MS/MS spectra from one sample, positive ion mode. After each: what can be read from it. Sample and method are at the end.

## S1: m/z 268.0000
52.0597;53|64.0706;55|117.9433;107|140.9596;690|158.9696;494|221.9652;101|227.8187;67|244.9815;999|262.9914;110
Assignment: Likely inorganic or metal-containing ion. Elutes at 10.7 min.

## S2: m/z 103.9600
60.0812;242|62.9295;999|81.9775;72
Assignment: Likely inorganic or metal-containing ion. This scan alone may not settle the call. Elutes at 10.4 min.

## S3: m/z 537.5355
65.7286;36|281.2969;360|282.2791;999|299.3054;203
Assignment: Likely N-[2-(hexadecanoylamino)ethyl]hexadecanamide, CCCCCCCCCCCCCCCC(=O)NCCNC(=O)CCCCCCCCCCCCCCC or a close isomer (C34H68N2O2, [M+H]+). Elutes at 10.4 min.
Assigned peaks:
282.2791 C18H36NO+
299.3054 C18H39N2O+
Possible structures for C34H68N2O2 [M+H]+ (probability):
N-[2-(hexadecanoylamino)ethyl]hexadecanamide, CCCCCCCCCCCCCCCC(=O)NCCNC(=O)CCCCCCCCCCCCCCC (73%)
2-hexyl-N-[2-(2-hexyldecanoylamino)ethyl]decanamide, CCCCCCCCC(CCCCCC)C(=O)NCCNC(=O)C(CCCCCC)CCCCCCCC (4%)
other (23%)

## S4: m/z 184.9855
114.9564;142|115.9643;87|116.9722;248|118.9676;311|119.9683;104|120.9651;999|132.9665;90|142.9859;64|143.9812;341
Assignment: Likely inorganic or metal-containing ion. Elutes at 10.8 min.

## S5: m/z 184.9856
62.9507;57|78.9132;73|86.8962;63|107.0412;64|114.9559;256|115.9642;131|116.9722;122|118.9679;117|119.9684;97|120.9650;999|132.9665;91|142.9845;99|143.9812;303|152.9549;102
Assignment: Likely inorganic or metal-containing ion. Elutes at 10.3 min.

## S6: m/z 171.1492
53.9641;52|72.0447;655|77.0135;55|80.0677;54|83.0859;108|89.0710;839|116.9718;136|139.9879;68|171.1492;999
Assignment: [M+H]+ of C9H18N2O; best candidate, uncertain: 3-Cyclohexyl-1,1-dimethylurea, CN(C)C(=O)NC1CCCCC1. Elutes at 10.2 min.
Assigned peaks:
72.0447 C3H6NO+ loss of C6H13N
83.0859 C6H11+ loss of C3H8N2O
89.0710 C3H9N2O+ loss of C6H10
171.1492 C9H19N2O+ (precursor)
Possible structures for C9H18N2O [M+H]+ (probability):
3-Cyclohexyl-1,1-dimethylurea, CN(C)C(=O)NC1CCCCC1 (57%)
other (43%)

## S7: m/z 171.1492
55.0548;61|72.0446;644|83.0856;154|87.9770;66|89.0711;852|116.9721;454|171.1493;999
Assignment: [M+H]+ of C9H18N2O; best candidate, uncertain: 3-Cyclohexyl-1,1-dimethylurea, CN(C)C(=O)NC1CCCCC1. Elutes at 10.7 min.
Assigned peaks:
55.0548 C4H7+
72.0446 C3H6NO+ loss of C6H13N
83.0856 C6H11+ loss of C3H8N2O
89.0711 C3H9N2O+ loss of C6H10
171.1493 C9H19N2O+ (precursor)
Possible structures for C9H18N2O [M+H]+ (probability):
3-Cyclohexyl-1,1-dimethylurea, CN(C)C(=O)NC1CCCCC1 (57%)
other (43%)

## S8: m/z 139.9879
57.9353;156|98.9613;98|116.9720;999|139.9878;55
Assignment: Likely inorganic or metal-containing ion. Elutes at 10.1 min.

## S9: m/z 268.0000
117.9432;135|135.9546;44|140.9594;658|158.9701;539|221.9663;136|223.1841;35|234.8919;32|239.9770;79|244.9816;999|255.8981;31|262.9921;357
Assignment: Likely inorganic or metal-containing ion. Elutes at 10.2 min.

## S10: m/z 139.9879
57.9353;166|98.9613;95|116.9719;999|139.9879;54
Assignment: Likely inorganic or metal-containing ion. Elutes at 10.7 min.

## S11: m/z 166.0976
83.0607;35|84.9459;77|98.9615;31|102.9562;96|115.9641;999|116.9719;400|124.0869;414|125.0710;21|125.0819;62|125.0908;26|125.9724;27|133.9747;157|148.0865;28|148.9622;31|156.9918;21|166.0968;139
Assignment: Ion formula C8H12N3O+; adduct and structure open. This scan alone may not settle the call. Some main peaks are unassigned, so the spectrum may be mixed. Elutes at 10.6 min.

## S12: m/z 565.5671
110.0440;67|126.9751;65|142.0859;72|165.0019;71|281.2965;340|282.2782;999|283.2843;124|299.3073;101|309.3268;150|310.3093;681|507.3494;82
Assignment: Likely N-[2-(hexadecanoylamino)ethyl]octadecanamide, CCCCCCCCCCCCCCCCCC(=O)NCCNC(=O)CCCCCCCCCCCCCCC or a close isomer (C36H72N2O2, [M+H]+). Elutes at 10.4 min.
Assigned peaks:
142.0859 C7H12NO2+
282.2782 C18H36NO+
309.3268 C20H41N2+
310.3093 C20H40NO+
Possible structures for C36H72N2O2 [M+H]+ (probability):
N-[2-(hexadecanoylamino)ethyl]octadecanamide, CCCCCCCCCCCCCCCCCC(=O)NCCNC(=O)CCCCCCCCCCCCCCC (72%)
other (28%)

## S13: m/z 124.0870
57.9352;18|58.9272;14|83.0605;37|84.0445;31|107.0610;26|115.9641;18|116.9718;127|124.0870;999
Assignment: Likely formula C6H9N3 ([M+H]+, ion C6H10N3+). Elutes at 10.4 min.

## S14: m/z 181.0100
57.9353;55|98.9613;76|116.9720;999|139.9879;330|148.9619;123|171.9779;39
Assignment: Likely inorganic or metal-containing ion. Elutes at 10.4 min.

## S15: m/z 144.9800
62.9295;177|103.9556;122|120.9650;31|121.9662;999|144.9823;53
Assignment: Likely inorganic or metal-containing ion. This scan alone may not settle the call. Elutes at 10.5 min.

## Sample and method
Organism: Mus musculus
Instrument: Q Exactive
Preparation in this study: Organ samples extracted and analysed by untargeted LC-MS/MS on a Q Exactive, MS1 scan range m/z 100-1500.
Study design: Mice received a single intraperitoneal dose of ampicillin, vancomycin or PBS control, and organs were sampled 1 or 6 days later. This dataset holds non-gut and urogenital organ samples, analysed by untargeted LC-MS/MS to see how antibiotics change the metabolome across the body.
Sex: female
Material: spleen
Title: ABX 3D Mouse Plates 22-28
MassIVE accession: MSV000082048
